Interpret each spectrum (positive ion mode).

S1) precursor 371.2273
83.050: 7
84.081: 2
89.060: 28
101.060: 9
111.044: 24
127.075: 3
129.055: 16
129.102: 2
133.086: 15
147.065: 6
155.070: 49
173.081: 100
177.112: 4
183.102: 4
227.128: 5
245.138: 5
[M+H]+ of C16H34O9; best candidate, uncertain: Octaethylene glycol, OCCOCCOCCOCCOCCOCCOCCOCCO. Observed at 4.6 min.
Peak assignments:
m/z 183.102 C10H15O3+ (loss of C6H20O6)
m/z 147.065 C6H11O4+
m/z 129.055 C6H9O3+
m/z 111.044 C6H7O2+
m/z 101.060 C5H9O2+
m/z 89.060 C4H9O2+
m/z 83.050 C5H7O+
Candidates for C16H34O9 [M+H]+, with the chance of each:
Octaethylene glycol, OCCOCCOCCOCCOCCOCCOCCOCCO: 65%
something else: 35%

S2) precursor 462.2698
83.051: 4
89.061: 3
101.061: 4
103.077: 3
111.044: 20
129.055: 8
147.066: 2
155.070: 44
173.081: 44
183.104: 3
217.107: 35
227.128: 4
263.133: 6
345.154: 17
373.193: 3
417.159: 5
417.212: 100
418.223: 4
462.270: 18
Mass differences fit C2H7N to 417.212. Candidate ion formulas, none certain: C22H40NO9+ (score 0.45, explains 79%). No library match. Observed at 4.6 min.

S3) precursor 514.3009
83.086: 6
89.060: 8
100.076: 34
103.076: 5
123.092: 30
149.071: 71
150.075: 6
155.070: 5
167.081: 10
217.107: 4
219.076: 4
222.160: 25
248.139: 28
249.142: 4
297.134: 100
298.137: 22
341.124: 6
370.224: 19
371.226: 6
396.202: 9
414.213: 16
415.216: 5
Tentative composition C27H40N5O5+. Observed at 4.6 min.
Peak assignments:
m/z 414.213 C21H28N5O4+ (loss of C6H12O)
m/z 396.202 C21H26N5O3+ (loss of C6H14O2)
m/z 370.224 C20H28N5O2+ (loss of C7H12O3)
m/z 341.124 C17H17N4O4+ (loss of C10H23NO)
m/z 297.134 C16H17N4O2+
m/z 248.139 C13H18N3O2+
m/z 222.160 C12H20N3O+
m/z 219.076 C11H11N2O3+
m/z 217.107 C10H17O5+
m/z 167.081 C8H11N2O2+
m/z 149.071 C8H9N2O+
m/z 123.092 C7H11N2+
m/z 103.076 C5H11O2+
m/z 100.076 C5H10NO+
m/z 83.086 C6H11+

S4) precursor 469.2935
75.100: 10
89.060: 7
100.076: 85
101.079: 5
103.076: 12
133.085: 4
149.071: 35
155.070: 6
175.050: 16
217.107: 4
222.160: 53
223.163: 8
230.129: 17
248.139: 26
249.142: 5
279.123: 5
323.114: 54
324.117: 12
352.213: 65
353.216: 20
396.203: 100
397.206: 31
C25H37N6O3+; most likely C25H36N6O3 as [M+H]+. No structure assigned. Observed at 4.6 min.
Peak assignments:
m/z 396.203 C21H26N5O3+ (loss of C4H11N)
m/z 352.213 C20H26N5O+ (loss of C5H11NO2)
m/z 248.139 C13H18N3O2+
m/z 230.129 C13H16N3O+
m/z 222.160 C12H20N3O+
m/z 175.050 C9H7N2O2+
m/z 149.071 C8H9N2O+
m/z 103.076 C5H11O2+
m/z 100.076 C5H10NO+

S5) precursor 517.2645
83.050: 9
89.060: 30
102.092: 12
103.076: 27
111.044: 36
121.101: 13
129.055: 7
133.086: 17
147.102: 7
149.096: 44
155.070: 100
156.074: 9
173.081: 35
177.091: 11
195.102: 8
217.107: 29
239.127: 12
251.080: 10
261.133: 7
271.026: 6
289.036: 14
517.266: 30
Low-mass fragments fit 121.101 C9H13+, 89.060 C4H9O2+, 83.050 C5H7O+. Often a marker: 89.060 (polyethylene glycol unit); isomers are possible. Candidate ion formulas, none certain: C26H37N4O7+ (score 0.09, explains 96%). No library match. Observed at 4.6 min.

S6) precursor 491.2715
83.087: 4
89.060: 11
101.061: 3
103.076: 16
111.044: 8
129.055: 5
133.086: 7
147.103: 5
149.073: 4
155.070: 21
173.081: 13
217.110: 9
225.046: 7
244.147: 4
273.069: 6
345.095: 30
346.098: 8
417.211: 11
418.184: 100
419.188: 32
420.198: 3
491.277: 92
Tentative composition C25H36N6NaO3+. Another ion of the same compound would help confirm this. Observed at 4.6 min.
Peak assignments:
m/z 491.277 C25H36N6NaO3+ (precursor)
m/z 418.184 C21H25N5NaO3+ (loss of C4H11N)
m/z 129.055 C6H9O3+
m/z 111.044 C6H7O2+
m/z 103.076 C5H11O2+

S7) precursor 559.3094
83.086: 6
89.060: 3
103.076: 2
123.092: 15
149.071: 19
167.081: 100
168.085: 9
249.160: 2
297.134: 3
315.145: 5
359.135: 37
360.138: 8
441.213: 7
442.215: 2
Low-mass fragments fit 123.092 C7H11N2+, 83.086 C6H11+. No formula scored well. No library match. Observed at 4.7 min.

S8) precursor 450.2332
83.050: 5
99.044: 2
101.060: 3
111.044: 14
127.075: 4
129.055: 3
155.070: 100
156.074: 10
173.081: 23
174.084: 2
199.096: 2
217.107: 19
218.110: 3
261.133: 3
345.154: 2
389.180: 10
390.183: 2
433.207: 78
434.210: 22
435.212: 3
Likely 1,4,7,14,17,20-hexaoxacyclohexacosane-8,13,21,26-tetrone, O=C1CCCCC(=O)OCCOCCOC(=O)CCCCC(=O)OCCOCCO1 (C20H32O10, [M+NH4]+). Observed at 4.7 min.
Peak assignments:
m/z 433.207 C20H33O10+ (loss of NH3)
m/z 389.180 C18H29O9+ (loss of C2H7NO)
m/z 217.107 C10H17O5+
m/z 111.044 C6H7O2+
m/z 83.050 C5H7O+
Candidates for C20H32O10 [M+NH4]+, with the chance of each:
1,4,7,14,17,20-hexaoxacyclohexacosane-8,13,21,26-tetrone, O=C1CCCCC(=O)OCCOCCOC(=O)CCCCC(=O)OCCOCCO1: 74%
something else: 26%

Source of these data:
Organism: Homo sapiens
Instrument: Q Exactive
Study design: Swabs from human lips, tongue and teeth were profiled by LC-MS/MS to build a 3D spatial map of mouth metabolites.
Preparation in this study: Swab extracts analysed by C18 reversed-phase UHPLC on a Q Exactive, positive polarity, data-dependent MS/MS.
Material: mouth swab
Method: C18 RP-UHPLC, Q Exactive, positive mode
Title: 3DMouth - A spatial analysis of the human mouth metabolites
